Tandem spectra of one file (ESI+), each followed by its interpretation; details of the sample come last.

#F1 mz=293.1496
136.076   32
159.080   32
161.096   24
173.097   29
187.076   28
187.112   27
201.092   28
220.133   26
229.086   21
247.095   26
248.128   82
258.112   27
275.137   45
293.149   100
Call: Precursor loses CH3NO to 248.128. It comes off at 206 s.

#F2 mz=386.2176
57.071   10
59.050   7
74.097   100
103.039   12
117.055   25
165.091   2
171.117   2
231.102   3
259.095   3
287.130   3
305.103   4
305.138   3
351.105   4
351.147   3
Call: Best ion formula, uncertain: C19H32NO7+. This scan alone may not settle the call. It comes off at 207 s.

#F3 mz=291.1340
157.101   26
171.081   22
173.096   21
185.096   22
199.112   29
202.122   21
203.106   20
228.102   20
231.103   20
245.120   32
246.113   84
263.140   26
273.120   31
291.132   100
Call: Precursor loses CO to 263.140, CH3NO to 246.113. Fragments with one fitting formula: 157.101 C12H13+. It comes off at 210 s.

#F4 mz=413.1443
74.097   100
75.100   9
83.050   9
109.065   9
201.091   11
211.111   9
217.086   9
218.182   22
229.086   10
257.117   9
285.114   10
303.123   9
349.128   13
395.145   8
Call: Precursor loses CH2O2 + H2O to 349.128. Best ion formula, uncertain: C19H25O10+. Much of the strong signal is not assigned to this ion. It comes off at 216 s.

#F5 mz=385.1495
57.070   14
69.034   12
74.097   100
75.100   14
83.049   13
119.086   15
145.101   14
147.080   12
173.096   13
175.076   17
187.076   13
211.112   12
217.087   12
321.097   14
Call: Best ion formula, uncertain: C18H25O9+. It comes off at 216 s.

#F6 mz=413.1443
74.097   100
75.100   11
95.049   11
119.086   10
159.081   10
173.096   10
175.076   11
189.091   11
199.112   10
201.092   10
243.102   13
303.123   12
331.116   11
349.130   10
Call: Precursor loses CH2O2 + H2O to 349.130. C19H25O10+; most likely C19H24O10 as [M+H]+. No structure assigned. Much of the strong signal is not assigned to this ion. It comes off at 222 s.

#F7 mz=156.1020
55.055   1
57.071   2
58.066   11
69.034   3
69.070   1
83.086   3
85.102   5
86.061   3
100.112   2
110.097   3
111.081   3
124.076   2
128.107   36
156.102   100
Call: Precursor loses CO to 128.107. C8H14NO2+; most likely C8H13NO2 as [M+H]+. No structure assigned. It comes off at 225 s.
Possible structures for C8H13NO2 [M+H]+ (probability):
  3,3,4,4-tetramethylpyrrolidine-2,5-dione, CC1(C)C(=O)NC(=O)C1(C)C (0.12)
  3-methyl-4-propan-2-ylpyrrolidine-2,5-dione, CC(C)C1C(=O)NC(=O)C1C (0.03)
  not listed (0.85)

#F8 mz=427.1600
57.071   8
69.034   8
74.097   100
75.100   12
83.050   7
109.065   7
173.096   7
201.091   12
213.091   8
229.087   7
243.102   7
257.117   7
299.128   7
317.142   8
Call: The ion is C20H27O10+. This scan alone may not settle the call. Much of the strong signal is not assigned to this ion. It comes off at 228 s.

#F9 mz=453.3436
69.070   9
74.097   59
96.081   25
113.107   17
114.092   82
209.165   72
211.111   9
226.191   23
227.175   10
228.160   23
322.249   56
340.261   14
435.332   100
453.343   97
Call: The ion is C24H45N4O4+. It comes off at 228 s.

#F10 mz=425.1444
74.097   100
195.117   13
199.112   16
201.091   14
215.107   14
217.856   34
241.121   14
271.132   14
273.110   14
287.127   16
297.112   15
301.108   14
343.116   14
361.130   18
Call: Precursor loses CH2O2 + H2O to 361.130. Best ion formula, uncertain: C20H25O10+. This scan alone may not settle the call. It comes off at 229 s.

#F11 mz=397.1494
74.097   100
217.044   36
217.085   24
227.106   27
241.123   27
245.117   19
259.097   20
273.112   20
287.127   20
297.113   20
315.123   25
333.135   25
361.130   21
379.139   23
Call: Precursor loses H2O to 379.139, 2 H2O to 361.130, CH2O2 + H2O to 333.135. C19H25O9+; most likely C19H24O9 as [M+H]+. No structure assigned. It comes off at 231 s.

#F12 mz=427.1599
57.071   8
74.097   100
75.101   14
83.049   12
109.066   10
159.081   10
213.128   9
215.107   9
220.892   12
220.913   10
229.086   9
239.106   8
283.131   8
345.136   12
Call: The ion is C20H27O10+. This scan alone may not settle the call. Much of the strong signal is not assigned to this ion. It comes off at 240 s.

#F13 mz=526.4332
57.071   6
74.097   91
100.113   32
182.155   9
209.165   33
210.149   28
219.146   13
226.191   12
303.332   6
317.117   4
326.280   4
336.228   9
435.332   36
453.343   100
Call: Fragments with one fitting formula: 100.113 C6H14N+, 74.097 C4H12N+. It comes off at 245 s.

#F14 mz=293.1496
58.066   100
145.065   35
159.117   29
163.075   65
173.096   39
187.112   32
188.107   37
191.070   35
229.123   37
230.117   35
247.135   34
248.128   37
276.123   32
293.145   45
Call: Precursor loses NH3 to 276.123, CH3NO to 248.128. C15H21N2O4+; most likely C15H20N2O4 as [M+H]+. No structure assigned. This scan alone may not settle the call. It comes off at 249 s.

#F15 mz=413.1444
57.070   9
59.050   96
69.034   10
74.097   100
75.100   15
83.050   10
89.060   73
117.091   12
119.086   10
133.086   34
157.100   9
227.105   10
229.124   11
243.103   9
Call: C19H25O10+; most likely C19H24O10 as [M+H]+. No structure assigned. This scan alone may not settle the call. It comes off at 252 s.

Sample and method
Source given for the study: environmental samples
Acquired on: Q Exactive HF
Study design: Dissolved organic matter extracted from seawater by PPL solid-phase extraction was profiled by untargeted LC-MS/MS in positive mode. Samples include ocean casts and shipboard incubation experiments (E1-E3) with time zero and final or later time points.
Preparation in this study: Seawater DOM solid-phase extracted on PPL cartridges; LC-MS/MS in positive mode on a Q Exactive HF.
Sample: setting: ocean cast 12; method: LC-MS/MS positive mode, Q Exactive HF; material: seawater dissolved organic matter; extract: PPL solid-phase extraction
Title: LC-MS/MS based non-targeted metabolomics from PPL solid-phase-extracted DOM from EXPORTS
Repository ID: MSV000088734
